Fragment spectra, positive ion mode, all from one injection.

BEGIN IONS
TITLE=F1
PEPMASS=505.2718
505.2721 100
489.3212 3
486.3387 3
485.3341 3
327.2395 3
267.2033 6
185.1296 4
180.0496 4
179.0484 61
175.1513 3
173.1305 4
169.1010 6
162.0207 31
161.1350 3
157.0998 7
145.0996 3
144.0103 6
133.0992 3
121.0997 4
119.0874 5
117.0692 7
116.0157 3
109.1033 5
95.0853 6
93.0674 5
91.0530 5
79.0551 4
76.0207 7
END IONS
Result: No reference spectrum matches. Formula: undetermined. Small ions: 169.1010 C13H13+, 157.0998 C12H13+, 117.0692 C9H9+, 95.0853 C7H11+. It comes off at 6.6 min.

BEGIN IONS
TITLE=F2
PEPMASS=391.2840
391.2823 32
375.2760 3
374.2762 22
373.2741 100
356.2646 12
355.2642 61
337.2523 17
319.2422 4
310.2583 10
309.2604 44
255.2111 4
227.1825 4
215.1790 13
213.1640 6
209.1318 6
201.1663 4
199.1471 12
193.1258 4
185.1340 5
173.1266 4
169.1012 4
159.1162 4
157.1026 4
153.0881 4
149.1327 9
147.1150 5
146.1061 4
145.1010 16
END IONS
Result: The ion is C24H39O4+. A better scan would help confirm this. Estimated probability 0.98. It comes off at 6.3 min.
Fragment ions: m/z 145.1010 C11H13+ | m/z 149.1327 C11H17+ | m/z 199.1471 C15H19+ | m/z 209.1318 C16H17+ | m/z 213.1640 C16H21+ | m/z 215.1790 C16H23+ | m/z 319.2422 C24H31+ | m/z 337.2523 C24H33O+ | m/z 373.2741 C24H37O3+ | m/z 391.2823 precursor

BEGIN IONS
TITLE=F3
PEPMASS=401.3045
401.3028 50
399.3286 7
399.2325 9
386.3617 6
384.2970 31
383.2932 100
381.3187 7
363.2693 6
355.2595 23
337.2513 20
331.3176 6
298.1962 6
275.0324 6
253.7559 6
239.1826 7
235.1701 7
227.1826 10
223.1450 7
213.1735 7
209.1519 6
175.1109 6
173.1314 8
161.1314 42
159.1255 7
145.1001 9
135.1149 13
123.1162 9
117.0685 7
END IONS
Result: Ion C26H41O3+, likely [M+H]+ of C26H40O3; structure open. Estimated probability 0.70. It comes off at 6.5 min.
Fragment ions: m/z 117.0685 C9H9+ | m/z 123.1162 C9H15+ | m/z 145.1001 C11H13+ | m/z 161.1314 C12H17+ | m/z 173.1314 C13H17+ | m/z 175.1109 C12H15O+ | m/z 209.1519 C13H21O2+ | m/z 337.2513 C24H33O+ | m/z 383.2932 C26H39O2+ | m/z 401.3028 precursor

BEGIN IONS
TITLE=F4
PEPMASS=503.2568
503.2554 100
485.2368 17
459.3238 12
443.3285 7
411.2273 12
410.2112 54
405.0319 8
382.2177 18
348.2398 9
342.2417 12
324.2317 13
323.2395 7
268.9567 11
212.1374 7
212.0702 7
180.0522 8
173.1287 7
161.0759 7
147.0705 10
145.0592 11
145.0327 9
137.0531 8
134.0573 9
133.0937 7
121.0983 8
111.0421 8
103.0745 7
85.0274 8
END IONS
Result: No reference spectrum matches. Formula: undetermined. Small ions: 85.0274 C4H5O2+. It comes off at 6.5 min.

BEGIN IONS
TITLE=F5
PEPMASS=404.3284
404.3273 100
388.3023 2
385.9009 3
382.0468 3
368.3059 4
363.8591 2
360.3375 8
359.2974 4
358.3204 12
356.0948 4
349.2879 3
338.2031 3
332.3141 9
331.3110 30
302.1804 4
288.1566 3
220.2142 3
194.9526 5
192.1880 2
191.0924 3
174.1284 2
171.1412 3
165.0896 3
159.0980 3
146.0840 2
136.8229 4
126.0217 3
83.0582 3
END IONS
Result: Best ion formula, uncertain: C24H42N3O2+. A better scan would help confirm this. Estimated probability 0.72. It comes off at 6.4 min.
Fragment ions: m/z 165.0896 C10H13O2+ | m/z 331.3110 C22H39N2+ | m/z 358.3204 C23H40N3+ | m/z 360.3375 C23H42N3+ | m/z 368.3059 C24H38N3+ | m/z 404.3273 precursor

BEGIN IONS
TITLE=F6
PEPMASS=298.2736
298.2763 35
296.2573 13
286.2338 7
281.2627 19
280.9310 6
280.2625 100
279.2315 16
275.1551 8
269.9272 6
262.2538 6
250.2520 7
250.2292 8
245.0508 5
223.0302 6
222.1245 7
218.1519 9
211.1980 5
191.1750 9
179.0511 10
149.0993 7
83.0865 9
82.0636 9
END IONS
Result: Ion C18H36NO2+, likely [M+H]+ of C18H35NO2; structure open. Estimated probability 0.72. It comes off at 6.3 min.
Fragment ions: m/z 250.2520 C17H32N+ | m/z 280.2625 C18H34NO+ | m/z 298.2763 precursor
Chance of each structure for C18H35NO2 [M+H]+: Cassine, CC(=O)CCCCCCCCCCC1CCC(O)C(C)N1, p=17% | other, p=83%

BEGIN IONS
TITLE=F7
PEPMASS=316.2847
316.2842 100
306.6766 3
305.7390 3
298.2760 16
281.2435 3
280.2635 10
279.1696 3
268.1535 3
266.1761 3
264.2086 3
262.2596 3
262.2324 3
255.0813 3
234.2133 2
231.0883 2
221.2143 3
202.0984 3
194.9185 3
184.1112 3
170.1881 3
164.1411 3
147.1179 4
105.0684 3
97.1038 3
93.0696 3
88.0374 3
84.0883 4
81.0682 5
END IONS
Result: Best ion formula, uncertain: C18H38NO3+. It comes off at 6.3 min.

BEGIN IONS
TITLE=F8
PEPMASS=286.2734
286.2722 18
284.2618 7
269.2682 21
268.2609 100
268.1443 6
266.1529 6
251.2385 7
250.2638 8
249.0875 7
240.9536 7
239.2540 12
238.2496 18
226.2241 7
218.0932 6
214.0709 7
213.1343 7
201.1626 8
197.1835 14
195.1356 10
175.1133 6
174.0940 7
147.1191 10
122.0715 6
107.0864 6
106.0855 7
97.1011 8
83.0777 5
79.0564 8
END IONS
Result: The ion is C17H36NO2+. It comes off at 6.5 min.

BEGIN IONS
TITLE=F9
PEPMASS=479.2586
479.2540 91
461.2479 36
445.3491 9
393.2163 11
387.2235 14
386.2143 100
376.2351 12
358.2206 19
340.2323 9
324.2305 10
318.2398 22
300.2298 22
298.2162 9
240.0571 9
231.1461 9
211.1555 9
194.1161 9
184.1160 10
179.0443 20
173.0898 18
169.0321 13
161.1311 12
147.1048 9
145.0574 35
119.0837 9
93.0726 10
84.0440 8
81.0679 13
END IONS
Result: [M+H-H2O]+ of C25H40N2O6S; a weak lead is LTD4, CCCCCC=CCC=CC=CC=CC(SCC(N)C(=O)NCC(=O)O)C(O)CCCC(=O)O or something close to it. A better scan would help confirm this. Estimated probability 0.52. It comes off at 6.3 min.
Fragment ions: m/z 84.0440 C4H6NO+ | m/z 161.1311 C12H17+ | m/z 169.0321 C8H9O2S+ | m/z 179.0443 C8H7N2O3+ | m/z 194.1161 C11H16NO2+ | m/z 298.2162 C20H28NO+ | m/z 300.2298 C20H30NO+ | m/z 324.2305 C22H30NO+ | m/z 376.2351 C21H32N2O4+• | m/z 386.2143 C23H32NO2S+ | m/z 393.2163 C24H29N2O3+ | m/z 479.2540 precursor
Chance of each structure for C25H40N2O6S [M+H-H2O]+: LTD4, CCCCCC=CCC=CC=CC=CC(SCC(N)C(=O)NCC(=O)O)C(O)CCCC(=O)O, p=52% | other, p=48%

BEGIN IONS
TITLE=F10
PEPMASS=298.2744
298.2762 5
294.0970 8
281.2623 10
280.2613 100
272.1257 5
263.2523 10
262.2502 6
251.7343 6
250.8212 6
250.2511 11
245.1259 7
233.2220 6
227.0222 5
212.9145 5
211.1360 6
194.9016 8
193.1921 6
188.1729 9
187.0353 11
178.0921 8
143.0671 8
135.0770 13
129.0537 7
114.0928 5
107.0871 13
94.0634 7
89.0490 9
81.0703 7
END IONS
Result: Ion C18H36NO2+, likely [M+H]+ of C18H35NO2; structure open. Estimated probability 0.81. It comes off at 6.4 min.
Fragment ions: m/z 81.0703 C6H9+ | m/z 250.2511 C17H32N+ | m/z 280.2613 C18H34NO+ | m/z 298.2762 precursor

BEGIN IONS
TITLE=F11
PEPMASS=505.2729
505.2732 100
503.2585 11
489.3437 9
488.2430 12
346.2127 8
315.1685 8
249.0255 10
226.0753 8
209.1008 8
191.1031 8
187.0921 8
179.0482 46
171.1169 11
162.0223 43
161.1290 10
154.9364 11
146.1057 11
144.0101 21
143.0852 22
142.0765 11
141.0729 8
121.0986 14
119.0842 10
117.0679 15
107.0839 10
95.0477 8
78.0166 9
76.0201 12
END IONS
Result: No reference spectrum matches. Formula: undetermined. Small ions: 171.1169 C13H15+, 143.0852 C11H11+. It comes off at 6.6 min.

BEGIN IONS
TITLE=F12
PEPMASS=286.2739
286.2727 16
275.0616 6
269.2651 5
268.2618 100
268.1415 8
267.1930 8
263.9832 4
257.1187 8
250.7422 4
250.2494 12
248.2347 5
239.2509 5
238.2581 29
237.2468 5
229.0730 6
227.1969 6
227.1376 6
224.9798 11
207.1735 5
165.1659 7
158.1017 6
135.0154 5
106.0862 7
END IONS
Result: Ion C17H36NO2+, likely [M+H]+ of C17H35NO2; structure open. Estimated probability 0.86. It comes off at 6.5 min.
Fragment ions: m/z 106.0862 C4H12NO2+ | m/z 268.2618 C17H34NO+ | m/z 286.2727 precursor

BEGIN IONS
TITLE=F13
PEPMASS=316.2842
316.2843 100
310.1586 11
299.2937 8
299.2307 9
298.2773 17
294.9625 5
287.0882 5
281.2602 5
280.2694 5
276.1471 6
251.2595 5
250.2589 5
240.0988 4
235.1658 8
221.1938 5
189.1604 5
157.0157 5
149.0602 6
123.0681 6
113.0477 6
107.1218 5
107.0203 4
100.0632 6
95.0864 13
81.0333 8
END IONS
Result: Best ion formula, uncertain: C18H38NO3+. It comes off at 6.2 min.

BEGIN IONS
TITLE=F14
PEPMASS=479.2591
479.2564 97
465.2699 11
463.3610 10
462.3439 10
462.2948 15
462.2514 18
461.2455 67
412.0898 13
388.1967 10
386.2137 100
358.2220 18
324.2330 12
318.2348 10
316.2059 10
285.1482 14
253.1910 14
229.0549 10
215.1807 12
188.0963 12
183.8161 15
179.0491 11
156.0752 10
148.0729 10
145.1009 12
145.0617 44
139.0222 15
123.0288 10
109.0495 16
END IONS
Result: [M+H-H2O]+ of C25H40N2O6S; a weak lead is LTD4, CCCCCC=CCC=CC=CC=CC(SCC(N)C(=O)NCC(=O)O)C(O)CCCC(=O)O or something close to it. A better scan would help confirm this. Estimated probability 0.53. It comes off at 6.3 min.
Fragment ions: m/z 109.0495 C3H9O4+ | m/z 123.0288 C3H7O5+ | m/z 145.1009 C11H13+ | m/z 179.0491 C13H7O+ | m/z 229.0549 C13H11NOS+• | m/z 253.1910 C14H25N2O2+ | m/z 316.2059 C23H26N+ | m/z 324.2330 C19H34NOS+ | m/z 358.2220 C21H30N2O3+• | m/z 386.2137 C23H32NO2S+ | m/z 461.2455 C25H37N2O4S+ | m/z 479.2564 precursor
Chance of each structure for C25H40N2O6S [M+H-H2O]+: LTD4, CCCCCC=CCC=CC=CC=CC(SCC(N)C(=O)NCC(=O)O)C(O)CCCC(=O)O, p=53% | other, p=47%

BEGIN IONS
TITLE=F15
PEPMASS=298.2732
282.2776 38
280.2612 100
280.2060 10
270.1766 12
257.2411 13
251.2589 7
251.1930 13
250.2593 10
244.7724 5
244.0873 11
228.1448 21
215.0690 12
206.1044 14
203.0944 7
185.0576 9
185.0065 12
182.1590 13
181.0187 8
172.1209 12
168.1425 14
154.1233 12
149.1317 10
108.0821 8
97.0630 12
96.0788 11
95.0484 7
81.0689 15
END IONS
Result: The ion is C18H36NO2+. It comes off at 6.6 min.

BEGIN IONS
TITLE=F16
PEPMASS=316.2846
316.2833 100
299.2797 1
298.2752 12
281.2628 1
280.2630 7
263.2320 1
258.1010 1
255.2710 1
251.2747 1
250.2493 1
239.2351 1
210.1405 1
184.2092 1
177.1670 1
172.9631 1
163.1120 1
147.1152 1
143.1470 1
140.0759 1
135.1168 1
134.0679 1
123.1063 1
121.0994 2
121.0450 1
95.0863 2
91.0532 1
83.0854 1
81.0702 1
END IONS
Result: Ion C18H38NO3+, likely [M+H]+ of C18H37NO3; structure open. It comes off at 6.3 min.

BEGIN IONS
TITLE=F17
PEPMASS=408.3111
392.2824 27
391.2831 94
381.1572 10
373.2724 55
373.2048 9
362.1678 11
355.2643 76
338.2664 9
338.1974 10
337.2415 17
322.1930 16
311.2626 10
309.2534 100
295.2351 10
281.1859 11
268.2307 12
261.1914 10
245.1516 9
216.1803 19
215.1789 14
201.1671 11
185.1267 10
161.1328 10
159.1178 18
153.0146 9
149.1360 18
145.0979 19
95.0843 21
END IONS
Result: Ion C24H42NO4+, likely [M+NH4]+ of C24H38O4; structure open. It comes off at 6.3 min.

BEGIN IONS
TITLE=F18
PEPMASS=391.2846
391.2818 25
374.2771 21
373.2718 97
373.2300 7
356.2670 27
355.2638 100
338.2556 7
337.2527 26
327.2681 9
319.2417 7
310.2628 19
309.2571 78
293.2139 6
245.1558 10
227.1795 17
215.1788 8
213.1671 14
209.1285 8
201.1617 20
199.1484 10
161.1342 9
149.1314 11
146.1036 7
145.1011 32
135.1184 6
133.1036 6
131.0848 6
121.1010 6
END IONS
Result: [M+H]+ of C24H38O4; best candidate, uncertain: 12-Ketolithocholic acid, CC(CCC(=O)O)C1CCC2C3CCC4CC(O)CCC4(C)C3CC(=O)C12C. Likely class: Steroids and steroid derivatives. Estimated probability 0.51. It comes off at 6.2 min.
Fragment ions: m/z 121.1010 C9H13+ | m/z 131.0848 C10H11+ | m/z 145.1011 C11H13+ | m/z 149.1314 C11H17+ | m/z 215.1788 C16H23+ | m/z 227.1795 C17H23+ | m/z 309.2571 C23H33+ | m/z 319.2417 C24H31+ | m/z 327.2681 C23H35O+ | m/z 337.2527 C24H33O+ | m/z 373.2718 C24H37O3+ | m/z 391.2818 precursor
Chance of each structure for C24H38O4 [M+H]+: 12-Ketolithocholic acid, CC(CCC(=O)O)C1CCC2C3CCC4CC(O)CCC4(C)C3CC(=O)C12C, p=51% | CC(CCC(=O)O)C1CCC2C3CCC4CCCCC4(C)C3C(=O)C(O)C12C, p=7% | 3beta-Hydroxy-11-oxo-5beta-cholan-24-oic Acid, CC(CCC(=O)O)C1CCC2C3CCC4CC(O)CCC4(C)C3C(=O)CC12C, p=4% | 3a,7k-chenodeoxy-cholic-acid, CC(CCC(=O)O)C1CCC2C3C(=O)CC4CC(O)CCC4(C)C3CCC12C, p=4% | 7beta-Hydroxy-12-oxo-5beta-cholan-24-oic Acid, CC(CCC(=O)O)C1CCC2C3C(O)CC4CCCCC4(C)C3CC(=O)C12C, p=4% | other, p=30%

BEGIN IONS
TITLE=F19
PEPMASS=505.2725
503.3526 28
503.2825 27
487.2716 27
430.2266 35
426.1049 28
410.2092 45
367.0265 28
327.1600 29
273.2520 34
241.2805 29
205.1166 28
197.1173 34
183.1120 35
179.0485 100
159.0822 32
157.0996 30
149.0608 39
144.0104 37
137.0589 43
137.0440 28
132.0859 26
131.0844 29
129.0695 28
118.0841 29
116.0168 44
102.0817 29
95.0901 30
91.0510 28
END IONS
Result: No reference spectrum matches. Formula: undetermined. Small ions: 131.0844 C10H11+, 129.0695 C10H9+. It comes off at 6.4 min.

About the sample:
Organism: Mus musculus
Acquired on: maXis
Title: CalTech murine model autism study
